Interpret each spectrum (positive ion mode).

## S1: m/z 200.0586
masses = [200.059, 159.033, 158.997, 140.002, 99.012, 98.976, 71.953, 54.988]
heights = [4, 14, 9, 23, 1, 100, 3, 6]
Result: Likely calcium adduct ion: CaC7H14NO3+. Estimated probability 0.58. Retention time: 6 s.

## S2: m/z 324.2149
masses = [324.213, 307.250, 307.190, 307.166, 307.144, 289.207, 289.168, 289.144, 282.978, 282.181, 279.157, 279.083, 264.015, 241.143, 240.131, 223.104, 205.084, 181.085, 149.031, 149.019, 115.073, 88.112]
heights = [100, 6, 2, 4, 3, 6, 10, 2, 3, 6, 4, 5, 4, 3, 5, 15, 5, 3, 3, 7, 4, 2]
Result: Mass differences fit NH3 to 307.190, C2H7N to 279.157. By mass alone: 88.112 C5H14N+. Retention time: 10 s.

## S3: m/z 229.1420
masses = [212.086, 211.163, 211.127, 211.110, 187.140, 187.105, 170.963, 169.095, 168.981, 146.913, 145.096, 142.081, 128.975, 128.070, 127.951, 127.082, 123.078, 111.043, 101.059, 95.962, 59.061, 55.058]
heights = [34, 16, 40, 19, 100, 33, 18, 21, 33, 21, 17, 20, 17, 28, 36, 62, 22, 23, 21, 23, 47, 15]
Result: By mass alone: 59.061 C2H7N2+. Retention time: 13 s.

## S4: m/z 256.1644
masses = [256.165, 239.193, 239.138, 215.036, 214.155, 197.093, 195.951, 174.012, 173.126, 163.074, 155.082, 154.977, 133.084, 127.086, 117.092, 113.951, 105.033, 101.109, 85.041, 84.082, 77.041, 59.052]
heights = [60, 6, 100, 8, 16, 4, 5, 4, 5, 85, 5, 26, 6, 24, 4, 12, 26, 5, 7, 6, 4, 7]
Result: Best ion formula, uncertain: C12H22N3O3+. Estimated probability 0.87. Retention time: 14 s.
Peak assignments: 84.082: C5H10N+ | 85.041: C3H5N2O+ | 105.033: C7H5O+ | 127.086: C6H11N2O+ | 155.082: C7H11N2O2+ | 163.074: C10H11O2+ | 214.155: C10H20N3O2+ | 239.138: C12H19N2O3+ | 256.165: precursor

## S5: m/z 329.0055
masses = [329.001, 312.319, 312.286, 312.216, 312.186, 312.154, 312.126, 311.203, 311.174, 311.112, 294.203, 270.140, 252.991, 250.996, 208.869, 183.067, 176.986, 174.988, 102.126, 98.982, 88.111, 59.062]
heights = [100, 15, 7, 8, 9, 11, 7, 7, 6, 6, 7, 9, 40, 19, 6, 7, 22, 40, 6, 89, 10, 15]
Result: Reads as inorganic or metal-containing ion. Estimated probability 0.80. Retention time: 21 s.

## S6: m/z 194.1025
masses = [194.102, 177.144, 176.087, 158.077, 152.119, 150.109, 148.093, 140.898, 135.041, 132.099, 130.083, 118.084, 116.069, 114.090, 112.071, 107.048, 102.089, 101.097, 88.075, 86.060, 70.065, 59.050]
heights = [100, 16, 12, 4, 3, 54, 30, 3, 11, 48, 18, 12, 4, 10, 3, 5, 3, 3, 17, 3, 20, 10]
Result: Best ion formula, uncertain: C7H16NO5+. The call may need more than this one scan. Retention time: 22 s.

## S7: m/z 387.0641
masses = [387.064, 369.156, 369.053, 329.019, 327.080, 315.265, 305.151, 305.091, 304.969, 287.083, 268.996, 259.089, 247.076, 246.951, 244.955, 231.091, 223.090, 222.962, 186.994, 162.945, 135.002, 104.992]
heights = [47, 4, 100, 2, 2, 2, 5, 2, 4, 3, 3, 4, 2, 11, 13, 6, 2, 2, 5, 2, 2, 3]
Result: Best ion formula, uncertain: C18H15N2O6S+. Estimated probability 0.59. Retention time: 23 s.
Peak assignments: 231.091: C16H11N2+ | 369.053: C18H13N2O5S+ | 387.064: precursor
Structure candidates for C18H14N2O6S [M+H]+, most likely first: Cc1cc(N=Nc2ccc3cc(S(=O)(=O)O)ccc3c2)cc(C(=O)O)c1O: 0.44 | Cc1ccc(N=Nc2cc(C(=O)O)c(O)c3ccccc23)c(S(=O)(=O)O)c1: 0.04 | none of these: 0.52

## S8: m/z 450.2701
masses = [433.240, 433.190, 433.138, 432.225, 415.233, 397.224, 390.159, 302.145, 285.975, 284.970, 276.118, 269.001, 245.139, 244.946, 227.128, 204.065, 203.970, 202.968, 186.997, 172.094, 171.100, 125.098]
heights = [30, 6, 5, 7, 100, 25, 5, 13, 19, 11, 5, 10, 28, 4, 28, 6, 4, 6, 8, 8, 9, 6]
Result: Mass differences fit H2O + NH3 to 415.233. Candidate ion formulas, none certain: C21H40NO9+, score 0.49. Retention time: 24 s.

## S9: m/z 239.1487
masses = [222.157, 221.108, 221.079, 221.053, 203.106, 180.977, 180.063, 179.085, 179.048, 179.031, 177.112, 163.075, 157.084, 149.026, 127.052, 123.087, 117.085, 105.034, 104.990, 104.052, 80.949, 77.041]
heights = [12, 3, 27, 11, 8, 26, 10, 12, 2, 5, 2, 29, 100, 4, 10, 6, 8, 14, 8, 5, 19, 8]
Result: Best ion formula, uncertain: C10H23O6+. The call may need more than this one scan. Retention time: 24 s.

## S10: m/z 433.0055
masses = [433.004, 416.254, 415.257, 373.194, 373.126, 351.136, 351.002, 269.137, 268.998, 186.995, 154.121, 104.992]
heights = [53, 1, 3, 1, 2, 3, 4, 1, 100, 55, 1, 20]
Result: Likely salt cluster ion: C10H15O10Na6+. Estimated probability 0.83. Retention time: 25 s.

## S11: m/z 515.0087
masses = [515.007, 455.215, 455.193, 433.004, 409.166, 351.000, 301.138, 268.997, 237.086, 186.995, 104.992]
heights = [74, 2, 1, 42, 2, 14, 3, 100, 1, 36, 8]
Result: Likely salt cluster ion: C12H18O12Na7+. Estimated probability 0.92. Retention time: 25 s.

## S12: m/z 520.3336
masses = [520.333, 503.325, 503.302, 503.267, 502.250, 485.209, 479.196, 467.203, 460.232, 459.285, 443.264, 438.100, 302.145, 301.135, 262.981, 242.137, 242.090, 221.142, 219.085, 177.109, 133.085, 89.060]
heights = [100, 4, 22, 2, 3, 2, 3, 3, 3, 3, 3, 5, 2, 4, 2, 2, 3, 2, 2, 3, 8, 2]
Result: Tentatively undecaethylene glycol, OCCOCCOCCOCCOCCOCCOCCOCCOCCOCCOCCO or a related isomer (C22H46O12, [M+NH4]+). Estimated probability 0.67. Retention time: 26 s.
Peak assignments: 89.060: C4H9O2+ | 133.085: C6H13O3+ | 219.085: C9H15O6+ | 242.137: C12H20NO4+ | 302.145: C10H24NO9+ | 503.302: C22H47O12+ | 520.333: precursor
Structure candidates for C22H46O12 [M+NH4]+, most likely first: undecaethylene glycol, OCCOCCOCCOCCOCCOCCOCCOCCOCCOCCOCCO: 0.47 | none of these: 0.53

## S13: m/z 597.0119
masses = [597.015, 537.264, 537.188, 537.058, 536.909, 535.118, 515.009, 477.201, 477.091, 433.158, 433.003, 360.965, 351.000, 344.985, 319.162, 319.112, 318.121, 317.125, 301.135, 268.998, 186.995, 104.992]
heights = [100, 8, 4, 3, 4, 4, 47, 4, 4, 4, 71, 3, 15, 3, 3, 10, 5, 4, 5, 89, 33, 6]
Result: Likely salt cluster ion: C14H21O14Na8+. Estimated probability 0.87. Retention time: 26 s.

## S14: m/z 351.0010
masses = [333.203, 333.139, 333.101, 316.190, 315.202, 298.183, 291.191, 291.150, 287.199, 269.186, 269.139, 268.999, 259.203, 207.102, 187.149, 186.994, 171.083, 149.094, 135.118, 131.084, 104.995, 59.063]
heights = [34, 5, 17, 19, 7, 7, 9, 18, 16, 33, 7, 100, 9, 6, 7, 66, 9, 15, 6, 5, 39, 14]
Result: Likely salt cluster ion: C8H12O8Na5+. This scan alone may not settle the call. Estimated probability 0.86. Retention time: 28 s.

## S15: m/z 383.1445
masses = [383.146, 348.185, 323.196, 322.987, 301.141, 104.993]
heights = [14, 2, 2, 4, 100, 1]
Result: Candidate ion formulas, none certain: C17H23N2O8+, score 0.08. Retention time: 28 s.

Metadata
Study design: Untargeted lipidomics compares hepatic lipid profiles of wild type and knockout mice fed a high fat diet for 10 weeks. Each sample pooled liver tissue from three mice of the same group.
Run type: standard
Material: lipid standards
Method: QTOF positive mode
Dataset: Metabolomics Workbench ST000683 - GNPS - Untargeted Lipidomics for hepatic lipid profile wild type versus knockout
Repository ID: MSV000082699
